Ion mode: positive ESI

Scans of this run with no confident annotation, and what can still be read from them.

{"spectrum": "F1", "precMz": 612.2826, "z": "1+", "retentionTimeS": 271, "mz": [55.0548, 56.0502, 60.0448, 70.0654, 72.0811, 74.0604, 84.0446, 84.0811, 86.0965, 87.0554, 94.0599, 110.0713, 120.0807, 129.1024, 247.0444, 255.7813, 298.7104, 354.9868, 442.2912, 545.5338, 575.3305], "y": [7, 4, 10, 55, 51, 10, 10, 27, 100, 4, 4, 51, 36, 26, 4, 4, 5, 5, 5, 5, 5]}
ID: Low-mass fragments fit 129.1024 C6H13N2O+, 120.0807 C8H10N+, 110.0713 C5H8N3+, 86.0965 C5H12N+, 84.0811 C5H10N+, 84.0446 C4H6NO+, 72.0811 C4H10N+, 70.0654 C4H8N+. Possible markers: 120.0807 (phenylalanine immonium), 110.0713 (histidine immonium), 86.0965 (leucine or isoleucine immonium). Candidate ion formulas, none certain: C22H42N7O13+ (score 0.10, explains 89%).

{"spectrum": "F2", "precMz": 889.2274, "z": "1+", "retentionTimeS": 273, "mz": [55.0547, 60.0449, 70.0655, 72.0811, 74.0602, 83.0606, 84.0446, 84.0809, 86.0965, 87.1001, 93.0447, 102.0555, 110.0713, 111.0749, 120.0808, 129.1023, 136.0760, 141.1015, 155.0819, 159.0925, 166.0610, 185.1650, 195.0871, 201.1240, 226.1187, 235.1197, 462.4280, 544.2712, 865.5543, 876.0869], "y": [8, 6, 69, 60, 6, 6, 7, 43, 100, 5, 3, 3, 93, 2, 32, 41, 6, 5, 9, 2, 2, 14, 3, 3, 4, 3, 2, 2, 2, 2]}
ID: Low-mass fragments fit 155.0819 C7H11N2O2+, 129.1023 C6H13N2O+, 120.0808 C8H10N+, 110.0713 C5H8N3+, 86.0965 C5H12N+, 84.0809 C5H10N+, 72.0811 C4H10N+, 70.0655 C4H8N+. Possible markers: 120.0808 (phenylalanine immonium), 110.0713 (histidine immonium), 86.0965 (leucine or isoleucine immonium).

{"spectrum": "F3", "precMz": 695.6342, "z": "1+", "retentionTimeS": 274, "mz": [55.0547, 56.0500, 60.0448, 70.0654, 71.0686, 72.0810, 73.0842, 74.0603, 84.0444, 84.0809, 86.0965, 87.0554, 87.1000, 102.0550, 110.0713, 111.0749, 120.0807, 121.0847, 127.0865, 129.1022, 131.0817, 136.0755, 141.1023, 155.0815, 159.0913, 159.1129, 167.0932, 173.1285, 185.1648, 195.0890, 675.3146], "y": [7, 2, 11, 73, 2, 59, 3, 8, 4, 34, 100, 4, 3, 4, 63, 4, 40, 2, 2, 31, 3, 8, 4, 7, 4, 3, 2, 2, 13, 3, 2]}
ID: Low-mass fragments fit 129.1022 C6H13N2O+, 120.0807 C8H10N+, 110.0713 C5H8N3+, 86.0965 C5H12N+, 84.0809 C5H10N+, 72.0810 C4H10N+, 70.0654 C4H8N+, 60.0448 C2H6NO+. Possible markers: 120.0807 (phenylalanine immonium), 110.0713 (histidine immonium), 86.0965 (leucine or isoleucine immonium).

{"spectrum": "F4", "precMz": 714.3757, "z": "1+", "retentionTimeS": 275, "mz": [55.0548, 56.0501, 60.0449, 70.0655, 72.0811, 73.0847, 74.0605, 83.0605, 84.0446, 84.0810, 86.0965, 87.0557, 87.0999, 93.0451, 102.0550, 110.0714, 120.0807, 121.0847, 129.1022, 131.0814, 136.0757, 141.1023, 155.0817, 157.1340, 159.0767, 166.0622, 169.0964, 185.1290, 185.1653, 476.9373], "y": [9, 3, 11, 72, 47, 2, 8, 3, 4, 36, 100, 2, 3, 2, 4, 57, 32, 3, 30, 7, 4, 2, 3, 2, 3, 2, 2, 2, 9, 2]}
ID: Low-mass fragments fit 129.1022 C6H13N2O+, 120.0807 C8H10N+, 110.0714 C5H8N3+, 86.0965 C5H12N+, 84.0810 C5H10N+, 72.0811 C4H10N+, 70.0655 C4H8N+, 60.0449 C2H6NO+. Possible markers: 120.0807 (phenylalanine immonium), 110.0714 (histidine immonium), 86.0965 (leucine or isoleucine immonium).

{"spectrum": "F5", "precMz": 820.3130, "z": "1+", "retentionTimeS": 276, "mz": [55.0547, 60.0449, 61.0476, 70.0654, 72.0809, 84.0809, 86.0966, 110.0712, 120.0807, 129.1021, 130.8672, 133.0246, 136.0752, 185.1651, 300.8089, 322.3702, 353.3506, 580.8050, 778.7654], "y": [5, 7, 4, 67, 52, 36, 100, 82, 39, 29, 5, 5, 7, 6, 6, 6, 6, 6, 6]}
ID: Low-mass fragments fit 129.1021 C6H13N2O+, 120.0807 C8H10N+, 110.0712 C5H8N3+, 86.0966 C5H12N+, 84.0809 C5H10N+, 72.0809 C4H10N+, 70.0654 C4H8N+, 60.0449 C2H6NO+. Possible markers: 120.0807 (phenylalanine immonium), 110.0712 (histidine immonium), 86.0966 (leucine or isoleucine immonium).

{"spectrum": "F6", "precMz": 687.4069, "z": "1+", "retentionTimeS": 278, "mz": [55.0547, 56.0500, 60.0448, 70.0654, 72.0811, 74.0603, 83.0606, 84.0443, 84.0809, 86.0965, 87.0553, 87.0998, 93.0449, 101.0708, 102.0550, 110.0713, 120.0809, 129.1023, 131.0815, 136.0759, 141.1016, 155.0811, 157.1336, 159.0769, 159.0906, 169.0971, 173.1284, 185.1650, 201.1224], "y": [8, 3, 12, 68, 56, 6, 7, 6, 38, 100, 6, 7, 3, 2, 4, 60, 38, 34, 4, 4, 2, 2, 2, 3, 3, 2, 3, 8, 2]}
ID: Low-mass fragments fit 129.1023 C6H13N2O+, 120.0809 C8H10N+, 110.0713 C5H8N3+, 86.0965 C5H12N+, 84.0809 C5H10N+, 72.0811 C4H10N+, 70.0654 C4H8N+, 60.0448 C2H6NO+. Possible markers: 120.0809 (phenylalanine immonium), 110.0713 (histidine immonium), 86.0965 (leucine or isoleucine immonium).

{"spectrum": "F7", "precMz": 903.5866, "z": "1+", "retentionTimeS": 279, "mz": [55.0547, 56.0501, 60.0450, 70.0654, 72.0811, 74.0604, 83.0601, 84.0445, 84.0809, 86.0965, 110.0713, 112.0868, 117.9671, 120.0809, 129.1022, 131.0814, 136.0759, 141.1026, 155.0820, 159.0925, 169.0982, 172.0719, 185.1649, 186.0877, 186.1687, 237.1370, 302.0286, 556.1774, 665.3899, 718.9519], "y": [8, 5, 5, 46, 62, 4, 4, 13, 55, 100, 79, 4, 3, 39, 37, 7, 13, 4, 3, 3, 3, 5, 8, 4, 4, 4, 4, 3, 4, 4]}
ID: Low-mass fragments fit 129.1022 C6H13N2O+, 120.0809 C8H10N+, 110.0713 C5H8N3+, 86.0965 C5H12N+, 84.0809 C5H10N+, 84.0445 C4H6NO+, 72.0811 C4H10N+, 70.0654 C4H8N+. Possible markers: 120.0809 (phenylalanine immonium), 110.0713 (histidine immonium), 86.0965 (leucine or isoleucine immonium).

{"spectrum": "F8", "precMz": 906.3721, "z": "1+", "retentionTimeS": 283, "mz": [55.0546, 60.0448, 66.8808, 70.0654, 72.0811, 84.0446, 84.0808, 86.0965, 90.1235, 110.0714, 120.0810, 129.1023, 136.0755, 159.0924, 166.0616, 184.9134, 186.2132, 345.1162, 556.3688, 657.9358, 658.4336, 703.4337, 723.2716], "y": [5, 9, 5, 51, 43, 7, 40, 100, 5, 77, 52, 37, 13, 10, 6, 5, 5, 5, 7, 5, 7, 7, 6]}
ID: Low-mass fragments fit 136.0755 C8H10NO+, 129.1023 C6H13N2O+, 120.0810 C8H10N+, 110.0714 C5H8N3+, 86.0965 C5H12N+, 84.0808 C5H10N+, 72.0811 C4H10N+, 70.0654 C4H8N+. Possible markers: 120.0810 (phenylalanine immonium), 110.0714 (histidine immonium), 86.0965 (leucine or isoleucine immonium).

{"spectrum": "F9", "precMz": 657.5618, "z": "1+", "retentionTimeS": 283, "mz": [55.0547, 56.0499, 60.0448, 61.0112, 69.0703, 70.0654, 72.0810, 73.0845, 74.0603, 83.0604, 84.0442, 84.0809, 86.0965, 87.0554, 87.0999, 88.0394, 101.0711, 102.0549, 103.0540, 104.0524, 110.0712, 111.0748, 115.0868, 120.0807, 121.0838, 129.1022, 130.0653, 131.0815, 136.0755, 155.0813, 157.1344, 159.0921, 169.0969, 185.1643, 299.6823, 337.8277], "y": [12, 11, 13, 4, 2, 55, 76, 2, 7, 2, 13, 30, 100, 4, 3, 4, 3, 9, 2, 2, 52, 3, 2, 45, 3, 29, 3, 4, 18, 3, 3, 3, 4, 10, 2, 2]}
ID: Low-mass fragments fit 136.0755 C8H10NO+, 129.1022 C6H13N2O+, 120.0807 C8H10N+, 110.0712 C5H8N3+, 86.0965 C5H12N+, 84.0809 C5H10N+, 72.0810 C4H10N+, 70.0654 C4H8N+. Possible markers: 136.0755 (tyrosine immonium), 120.0807 (phenylalanine immonium), 110.0712 (histidine immonium).

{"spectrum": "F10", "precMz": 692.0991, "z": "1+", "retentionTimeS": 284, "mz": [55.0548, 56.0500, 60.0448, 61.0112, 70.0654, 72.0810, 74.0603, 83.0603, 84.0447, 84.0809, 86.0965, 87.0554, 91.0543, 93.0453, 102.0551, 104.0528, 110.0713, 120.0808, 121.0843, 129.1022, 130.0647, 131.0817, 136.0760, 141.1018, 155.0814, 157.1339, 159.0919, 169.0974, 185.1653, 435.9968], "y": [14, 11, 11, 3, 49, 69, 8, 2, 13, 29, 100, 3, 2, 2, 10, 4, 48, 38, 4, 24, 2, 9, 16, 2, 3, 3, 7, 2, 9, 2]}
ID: Low-mass fragments fit 136.0760 C8H10NO+, 129.1022 C6H13N2O+, 120.0808 C8H10N+, 110.0713 C5H8N3+, 86.0965 C5H12N+, 84.0809 C5H10N+, 72.0810 C4H10N+, 70.0654 C4H8N+. Possible markers: 136.0760 (tyrosine immonium), 120.0808 (phenylalanine immonium), 110.0713 (histidine immonium).

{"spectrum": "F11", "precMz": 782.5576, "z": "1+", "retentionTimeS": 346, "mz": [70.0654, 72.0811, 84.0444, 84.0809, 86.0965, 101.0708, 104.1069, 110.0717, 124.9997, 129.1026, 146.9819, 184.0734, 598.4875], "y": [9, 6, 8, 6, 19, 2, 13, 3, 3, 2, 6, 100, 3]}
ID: Best ion formula, uncertain: C42H80NNaO8P+. The selected precursor is its M+2 isotope peak. Estimated probability 0.55.

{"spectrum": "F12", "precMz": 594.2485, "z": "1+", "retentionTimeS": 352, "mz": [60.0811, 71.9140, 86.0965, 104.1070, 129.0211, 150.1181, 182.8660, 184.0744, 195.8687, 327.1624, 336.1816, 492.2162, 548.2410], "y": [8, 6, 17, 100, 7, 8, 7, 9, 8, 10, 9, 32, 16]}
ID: Candidate ion formulas, none certain: C36H36NO7+ (score 0.73, explains 72%). Under C36H36NO7+: fragments: 492.2162 C32H30NO4+, 104.1070 C5H14NO+.

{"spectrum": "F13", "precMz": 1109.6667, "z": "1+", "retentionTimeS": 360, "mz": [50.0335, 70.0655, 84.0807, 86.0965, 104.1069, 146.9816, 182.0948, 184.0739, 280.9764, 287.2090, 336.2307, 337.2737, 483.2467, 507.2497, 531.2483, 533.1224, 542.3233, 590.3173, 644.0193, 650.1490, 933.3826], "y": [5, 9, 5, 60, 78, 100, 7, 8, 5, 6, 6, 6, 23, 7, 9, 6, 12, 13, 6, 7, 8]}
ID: Low-mass fragments fit 104.1069 C5H14NO+, 86.0965 C5H12N+, 84.0807 C5H10N+, 70.0655 C4H8N+. Possible markers: 104.1069 (choline).

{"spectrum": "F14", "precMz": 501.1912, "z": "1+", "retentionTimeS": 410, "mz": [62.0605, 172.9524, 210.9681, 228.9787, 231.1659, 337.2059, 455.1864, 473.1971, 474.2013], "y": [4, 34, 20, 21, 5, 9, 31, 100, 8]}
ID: Neutral losses: CO to 473.1971, CH2O2 to 455.1864.

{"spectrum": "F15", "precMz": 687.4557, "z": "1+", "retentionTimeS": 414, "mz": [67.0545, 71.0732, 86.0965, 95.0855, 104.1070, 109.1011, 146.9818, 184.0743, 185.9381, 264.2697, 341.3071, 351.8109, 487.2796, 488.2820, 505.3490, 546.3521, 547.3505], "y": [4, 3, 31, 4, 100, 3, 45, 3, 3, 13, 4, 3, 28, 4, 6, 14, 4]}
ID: Low-mass fragments fit 104.1070 C5H14NO+, 86.0965 C5H12N+. Possible markers: 104.1070 (choline).
